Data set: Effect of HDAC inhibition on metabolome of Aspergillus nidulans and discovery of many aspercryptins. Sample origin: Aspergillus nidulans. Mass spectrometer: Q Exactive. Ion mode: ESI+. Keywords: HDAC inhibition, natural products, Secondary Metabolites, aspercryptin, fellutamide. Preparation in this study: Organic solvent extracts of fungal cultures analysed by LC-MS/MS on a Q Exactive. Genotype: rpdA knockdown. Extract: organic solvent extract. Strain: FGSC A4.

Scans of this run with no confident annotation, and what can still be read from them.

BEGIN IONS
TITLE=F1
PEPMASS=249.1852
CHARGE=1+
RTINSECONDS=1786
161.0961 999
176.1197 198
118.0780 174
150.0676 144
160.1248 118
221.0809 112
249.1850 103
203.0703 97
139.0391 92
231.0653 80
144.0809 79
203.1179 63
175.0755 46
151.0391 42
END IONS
Ion C16H25O2+, likely [M+H]+ of C16H24O2; structure open.
Peak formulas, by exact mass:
118.0780 C9H10+•
150.0676 C9H10O2+•
160.1248 C12H16+•
161.0961 C11H13O+
176.1197 C12H16O+•
249.1850 precursor

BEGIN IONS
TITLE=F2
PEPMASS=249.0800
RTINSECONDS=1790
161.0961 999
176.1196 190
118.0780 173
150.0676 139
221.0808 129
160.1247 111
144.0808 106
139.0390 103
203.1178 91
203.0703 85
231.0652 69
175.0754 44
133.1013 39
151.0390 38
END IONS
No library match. Tentative formulas, best first: C13H14ClN2O+ 0.10. Low-mass fragments fit 144.0808 C10H10N+.

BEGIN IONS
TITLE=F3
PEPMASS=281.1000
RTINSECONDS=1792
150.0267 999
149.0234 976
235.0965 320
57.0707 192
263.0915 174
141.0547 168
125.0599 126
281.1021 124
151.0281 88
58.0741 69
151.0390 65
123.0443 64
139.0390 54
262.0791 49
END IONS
Best ion formula, uncertain: C12H18NaO6+. Another ion of the same compound would help confirm this.

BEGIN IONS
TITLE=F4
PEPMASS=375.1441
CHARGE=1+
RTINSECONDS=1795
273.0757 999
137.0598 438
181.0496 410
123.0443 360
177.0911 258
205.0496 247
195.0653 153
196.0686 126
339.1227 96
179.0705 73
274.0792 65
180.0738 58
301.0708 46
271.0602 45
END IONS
Ion C20H23O7+, likely [M+H]+ of C20H22O7; structure open.
Peak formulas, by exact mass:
123.0443 C7H7O2+
137.0598 C8H9O2+
177.0911 C11H13O2+
179.0705 C10H11O3+
181.0496 C9H9O4+
195.0653 C10H11O4+
205.0496 C11H9O4+
271.0602 C15H11O5+
273.0757 C15H13O5+
301.0708 C16H13O6+
339.1227 C20H19O5+

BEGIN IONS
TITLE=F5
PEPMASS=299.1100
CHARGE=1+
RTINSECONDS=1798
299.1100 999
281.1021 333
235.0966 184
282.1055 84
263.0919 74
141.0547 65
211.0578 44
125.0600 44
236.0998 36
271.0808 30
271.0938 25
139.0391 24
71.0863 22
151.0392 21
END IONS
Ion formula C12H20NaO7+; adduct and structure open.

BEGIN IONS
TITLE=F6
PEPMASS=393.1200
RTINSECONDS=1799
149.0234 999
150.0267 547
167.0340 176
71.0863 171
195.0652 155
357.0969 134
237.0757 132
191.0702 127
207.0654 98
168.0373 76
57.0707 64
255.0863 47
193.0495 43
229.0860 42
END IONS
Probably not a sample metabolite as such: calcium adduct ion, CaC16H23N3O6+.

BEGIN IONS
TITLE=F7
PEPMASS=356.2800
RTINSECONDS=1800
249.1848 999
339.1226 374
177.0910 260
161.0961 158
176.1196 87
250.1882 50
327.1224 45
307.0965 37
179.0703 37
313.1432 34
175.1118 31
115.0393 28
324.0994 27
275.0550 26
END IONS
Ion C20H38NO4+, likely [M+NH4]+ of C20H34O4; structure open. Some main peaks are unassigned, so the spectrum may be mixed.

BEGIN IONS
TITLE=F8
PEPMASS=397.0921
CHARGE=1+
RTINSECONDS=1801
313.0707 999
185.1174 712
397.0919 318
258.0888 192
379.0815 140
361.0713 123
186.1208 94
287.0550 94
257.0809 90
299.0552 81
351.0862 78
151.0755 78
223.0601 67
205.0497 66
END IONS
Ion C21H17O8+, likely [M+H]+ of C21H16O8; structure open.
Peak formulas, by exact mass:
151.0755 C9H11O2+
205.0497 C11H9O4+
223.0601 C11H11O5+
257.0809 C15H13O4+
258.0888 C15H14O4+•
287.0550 C15H11O6+
299.0552 C16H11O6+
313.0707 C17H13O6+
351.0862 C20H15O6+
361.0713 C21H13O6+
379.0815 C21H15O7+
397.0919 precursor
